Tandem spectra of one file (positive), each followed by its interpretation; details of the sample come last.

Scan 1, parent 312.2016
59.050 16 C3H7O+
70.066 4
70.920 3
74.097 5
91.858 3
100.986 3
103.039 100 C4H7O3+
104.117 3
117.055 3
117.091 4
125.151 4
195.092 7
218.198 3
221.108 23
264.149 26
Assignment: C13H30NO7+; most likely C13H26O7 as [M+NH4]+. No structure assigned. RT = 3.7 min

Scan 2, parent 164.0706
55.935 4
80.946 2
81.946 3
91.055 4
93.070 4 C7H9+ loss of C2HNO2
108.081 3
117.967 4
122.060 2
136.076 100 C8H10NO+ loss of CO
139.982 5
140.071 4
140.982 10
164.070 21 C9H10NO2+ (precursor)
Assignment: Ion formula C9H10NO2+; adduct and structure open. This scan alone may not settle the call. RT = 3.7 min

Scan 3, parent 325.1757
55.055 4
57.034 3
59.050 5 C3H7O+
74.097 9 C4H12N+
83.086 7 C6H11+
89.060 4 C4H9O2+
126.091 14 C7H12NO+ loss of C9H13NO4
133.086 2
136.076 17 C8H10NO+ loss of C8H15NO4
138.091 2
159.081 2
164.071 100 C9H10NO2+ loss of C7H15NO3
173.097 2
182.081 36 C9H12NO3+ loss of C7H13NO2
201.090 2
218.037 8
278.999 2
289.152 3
Assignment: Tentative composition C16H25N2O5+. This spectrum alone may not be enough to confirm it. RT = 3.7 min

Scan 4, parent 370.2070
55.055 6 C4H7+
59.050 27 C3H7O+
73.065 6 C4H9O+
74.097 34
83.049 6 C5H7O+
87.044 11 C4H7O2+
89.060 30 C4H9O2+
101.060 16 C5H9O2+
103.039 14 C4H7O3+
103.076 6 C5H11O2+
117.055 32 C5H9O3+
127.076 100 C7H11O2+
131.070 12 C6H11O3+
133.086 8 C6H13O3+
145.086 11 C7H13O3+
189.111 7
277.164 12 C13H25O6+ loss of C2H7NO3
303.331 7
Assignment: Tentative composition C15H32NO9+. RT = 4.0 min

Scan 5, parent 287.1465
157.101 1
163.073 2
171.080 1
171.116 1
185.096 1
187.112 1
195.117 1
199.111 1
215.125 38 C9H20NaO4+ loss of C3H4O2
219.096 2
227.108 1
241.086 1
241.122 1
259.133 1
269.119 1
287.147 100 C12H24NaO6+ (precursor)
Assignment: Tentative composition C12H24NaO6+. This scan alone may not settle the call. RT = 4.0 min

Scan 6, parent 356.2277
55.055 9 C4H7+
59.050 22 C3H7O+
74.097 23
83.050 4 C5H7O+
87.044 7 C4H7O2+
89.060 8 C4H9O2+
101.060 4
103.039 100 C4H7O3+
117.055 8 C5H9O3+
119.070 9 C5H11O3+
119.085 4
127.076 82 C7H11O2+
144.873 4
145.087 6 C7H13O3+
147.065 21 C6H11O4+
159.118 4
293.138 5
321.133 5
Assignment: Tentative composition C15H34NO8+. RT = 3.9 min

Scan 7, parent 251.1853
57.034 14 C3H5O+ loss of C9H22O4
59.050 100 C3H7O+ loss of C9H20O4
81.070 6 C6H9+ loss of C6H18O5
98.984 5
105.070 7 C8H9+ loss of C4H18O5
117.091 8 C6H13O2+ loss of C6H14O3
131.085 9 C10H11+ loss of C2H16O5
133.101 7 C10H13+ loss of C2H14O5
135.080 6 C9H11O+ loss of C3H16O4
145.101 10
163.111 7 C11H15O+ loss of CH12O4
177.091 6
187.112 7
191.107 7
205.085 10
205.122 8
218.878 10
233.117 7
Assignment: [M+H]+ of C12H26O5; best candidate, uncertain: Tetrapropylene glycol, CC(O)COC(C)COC(C)COC(C)CO. Likely class: Organooxygen compounds. RT = 3.9 min.
Chance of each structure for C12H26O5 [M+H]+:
- Tetrapropylene glycol, CC(O)COC(C)COC(C)COC(C)CO: 68%
- none of these: 32%

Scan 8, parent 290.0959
56.050 36 C3H6N+
88.022 29 C3H6NS+
97.077 15 C5H9N2+ loss of C9H7NO2S
116.017 9 C4H6NOS+ loss of C10H10N2O
118.032 8 C4H8NOS+ loss of C10H8N2O
127.032 11 C5H7N2S+ loss of C9H9NO2
129.048 15 C5H9N2S+ loss of C9H7NO2
130.032 12 C5H8NOS+ loss of C9H8N2O
140.016 24 C6H6NOS+ loss of C8H10N2O
141.066 12 C6H9N2O2+ loss of C8H7NS
169.043 18 C7H9N2OS+ loss of C7H7NO
171.059 14 C7H11N2OS+ loss of C7H5NO
215.064 14 C12H11N2S+ loss of C2H5NO2
216.113 43 C12H14N3O+ loss of C2H2OS
217.121 9 C12H15N3O+•
248.087 17
259.054 8 C13H11N2O2S+ loss of CH5N
290.096 100 C14H16N3O2S+ (precursor)
Assignment: [M+H]+ of C14H15N3O2S; best candidate, uncertain: Cc1c(N2CSCC2=O)c(=O)n(-c2ccccc2)n1C. RT = 3.9 min.
Chance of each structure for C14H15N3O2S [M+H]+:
- Cc1c(N2CSCC2=O)c(=O)n(-c2ccccc2)n1C: 60%
- none of these: 40%

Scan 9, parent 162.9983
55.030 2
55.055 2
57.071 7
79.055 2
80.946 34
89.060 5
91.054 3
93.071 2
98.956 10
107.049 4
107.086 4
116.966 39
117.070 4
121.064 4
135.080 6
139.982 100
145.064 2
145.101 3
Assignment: Reads as inorganic or metal-containing ion. RT = 3.9 min

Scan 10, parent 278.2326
57.070 8 C4H9+
58.066 12 C3H8N+
74.097 58 C4H12N+
91.055 46 C7H7+ loss of C7H25NO4
103.055 2
117.070 3
119.086 100 C9H11+ loss of C5H21NO4
158.118 11
171.079 2
179.186 2
186.149 15
188.117 2
260.089 3
Assignment: Tentative composition C14H32NO4+. RT = 3.6 min

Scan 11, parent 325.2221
59.050 22 C3H7O+
74.097 10
85.065 7 C5H9O+
87.045 8 C4H7O2+
89.060 100 C4H9O2+
107.086 6 C8H11+
119.085 6 C9H11+
123.080 6 C8H11O+
131.086 7 C10H11+ loss of C5H22O7
133.086 59 C6H13O3+ loss of C9H20O4
135.080 6 C9H11O+ loss of C6H22O6
159.080 7 C11H11O+ loss of C4H22O6
173.096 8 C12H13O+ loss of C3H20O6
201.091 8
215.106 7
219.101 8
261.113 6
289.144 7
Assignment: C15H33O7+; most likely C15H32O7 as [M+H]+. No structure assigned. RT = 3.8 min

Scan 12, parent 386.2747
57.070 5 C4H9+
59.050 17 C3H7O+
60.934 6
74.097 59
87.044 8 C4H7O2+
89.060 100 C4H9O2+
133.086 22 C6H13O3+
136.142 5
177.112 17 C8H17O4+
195.899 6
212.177 6
305.137 9
324.155 6
333.133 9
333.746 6
351.144 11
Assignment: Tentative composition C17H40NO8+. RT = 4.0 min

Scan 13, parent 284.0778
71.018 1
85.029 2 C4H5O2+ loss of C9H5N5O
145.041 1
195.091 2
199.061 32 C10H7N4O+ loss of C3H3NO2
199.082 2
200.168 1
217.073 6 C10H9N4O2+ loss of C3HNO
227.056 21 C11H7N4O2+ loss of C2H3NO
267.997 1
269.979 5
284.078 100 C13H10N5O3+ (precursor)
Assignment: C13H10N5O3+; most likely C13H9N5O3 as [M+H]+. No structure assigned. RT = 3.7 min

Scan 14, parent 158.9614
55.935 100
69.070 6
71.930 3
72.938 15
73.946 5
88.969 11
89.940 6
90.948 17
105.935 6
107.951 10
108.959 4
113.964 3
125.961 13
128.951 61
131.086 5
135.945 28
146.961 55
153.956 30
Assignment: Reads as inorganic or metal-containing ion. RT = 3.8 min

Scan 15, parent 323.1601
57.071 2
74.097 21 C4H12N+
124.076 32 C7H10NO+ loss of C9H13NO4
136.076 13 C8H10NO+ loss of C8H13NO4
164.071 100 C9H10NO2+ loss of C7H13NO3
182.081 47 C9H12NO3+ loss of C7H11NO2
189.091 2
213.128 2
287.127 2
Assignment: Tentative composition C16H23N2O5+. RT = 3.7 min

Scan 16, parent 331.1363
83.050 2 C5H7O+
95.049 2 C6H7O+
145.101 3 C11H13+ loss of C2H11NaO8
173.096 3 C12H13O+ loss of CH11NaO7
197.096 2
211.111 3
218.905 6
225.127 2
239.108 3
239.141 3
259.115 27 C10H20NaO6+ loss of C3H4O2
267.137 3
273.131 12 C11H22NaO6+ loss of C2H2O2
285.112 3
285.148 4
299.140 2
313.145 2
331.135 100 C13H24NaO8+ (precursor)
Assignment: C13H24NaO8+; most likely C13H24O8 as [M+Na]+. No structure assigned. This ion alone may not settle the call. RT = 3.8 min

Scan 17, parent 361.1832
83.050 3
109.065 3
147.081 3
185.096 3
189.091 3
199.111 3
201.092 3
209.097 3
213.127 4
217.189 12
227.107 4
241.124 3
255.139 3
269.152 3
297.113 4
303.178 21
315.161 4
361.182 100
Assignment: Ion formula C15H30NaO8+; adduct and structure open. This ion alone may not settle the call. RT = 4.0 min

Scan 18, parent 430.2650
59.050 10 C3H7O+
74.097 46
87.044 18 C4H7O2+
89.060 37 C4H9O2+
103.039 100 C4H7O3+
113.060 10 C6H9O2+
133.086 17 C6H13O3+
147.064 9 C6H11O4+
288.175 5
395.128 5
Assignment: Tentative composition C18H40NO10+. RT = 3.9 min

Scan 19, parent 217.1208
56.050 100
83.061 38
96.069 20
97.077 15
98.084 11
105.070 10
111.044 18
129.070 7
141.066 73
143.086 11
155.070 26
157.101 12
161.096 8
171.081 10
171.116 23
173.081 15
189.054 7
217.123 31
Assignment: Mass differences fit CH2O2 to 171.116. Small ions: 161.096 C11H13O+, 157.101 C12H13+, 143.086 C11H11+, 129.070 C10H9+, 111.044 C6H7O2+, 105.070 C8H9+, 97.077 C5H9N2+, 83.061 C4H7N2+. RT = 3.9 min

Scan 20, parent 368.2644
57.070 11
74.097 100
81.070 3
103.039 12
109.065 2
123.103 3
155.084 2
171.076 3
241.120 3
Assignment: Small ions: 103.039 C4H7O3+, 57.070 C4H9+. RT = 3.7 min

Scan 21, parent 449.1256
81.070 11 C6H9+
97.005 17 CH6O3P+
99.081 7 C6H11O+
135.021 4
177.068 100 C7H14O3P+
273.064 4
391.194 3
449.131 5 C15H32O9P3+ (precursor)
Assignment: [M+H]+ of C15H31O9P3; best candidate, uncertain: CCC1(COP(C)(=O)OCC2(CC)COP(C)(=O)OC2)COP(C)(=O)OC1. Likely class: Organic phosphonic acids and derivatives. RT = 3.7 min.
Chance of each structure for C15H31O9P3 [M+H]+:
- CCC1(COP(C)(=O)OCC2(CC)COP(C)(=O)OC2)COP(C)(=O)OC1: 67%
- none of these: 33%

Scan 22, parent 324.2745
50.962 3
57.071 12 C4H9+
59.050 31 C3H7O+
74.097 100
87.045 6 C4H7O2+
89.060 16 C4H9O2+
113.060 14 C6H9O2+
117.091 3
121.064 3
133.086 8 C6H13O3+ loss of C10H25NO2
221.023 4
221.046 8
262.300 3
306.136 4
Assignment: Tentative composition C16H38NO5+. RT = 3.8 min

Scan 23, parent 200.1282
50.027 4
50.899 3
74.097 12 C4H12N+ loss of C6H6O3
75.100 8
86.097 5 C5H12N+ loss of C5H6O3
96.880 4
110.922 4
128.951 17
133.113 4
135.945 12
146.961 15
154.123 78 C9H16NO+ loss of CH2O2
158.961 4
182.118 100 C10H16NO2+ loss of H2O
194.943 7
200.128 8 C10H18NO3+ (precursor)
Assignment: Tentative composition C10H18NO3+. This spectrum alone may not be enough to confirm it. RT = 3.6 min

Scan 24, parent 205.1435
57.034 20 C3H5O+ loss of C7H16O3
69.071 6 C5H9+ loss of C5H12O4
73.065 100 C4H9O+ loss of C6H12O3
75.045 5 C3H7O2+ loss of C7H14O2
91.055 6 C7H7+ loss of C3H14O4
97.065 20 C6H9O+ loss of C4H12O3
105.070 5 C8H9+ loss of C2H12O4
115.076 29 C6H11O2+ loss of C4H10O2
131.086 13
145.101 14
159.081 7
159.117 11
162.055 7
163.075 8
163.111 7
177.091 7
187.038 8
187.112 6
Assignment: C10H21O4+; most likely C10H20O4 as [M+H]+. No structure assigned. RT = 3.6 min

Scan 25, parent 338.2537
57.071 10 C4H9+
59.050 4
74.097 100 C4H12N+
83.050 2
103.039 2
119.050 2
124.076 5 C7H10NO+
125.084 2
131.071 4 C6H11O3+
175.113 2
217.747 11
225.942 2
274.114 2
274.146 2
303.330 4
320.155 3
332.011 2
Assignment: Tentative composition C16H36NO6+. RT = 3.9 min

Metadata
Source given for the study: environmental samples
Acquired on: Q Exactive HF
Preparation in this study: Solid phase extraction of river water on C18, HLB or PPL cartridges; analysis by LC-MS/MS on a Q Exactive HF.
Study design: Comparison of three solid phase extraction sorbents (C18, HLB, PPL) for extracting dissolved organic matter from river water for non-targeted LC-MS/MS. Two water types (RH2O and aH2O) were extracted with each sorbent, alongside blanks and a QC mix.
Extract: C18 solid phase extraction
Material: river water dissolved organic matter
Study: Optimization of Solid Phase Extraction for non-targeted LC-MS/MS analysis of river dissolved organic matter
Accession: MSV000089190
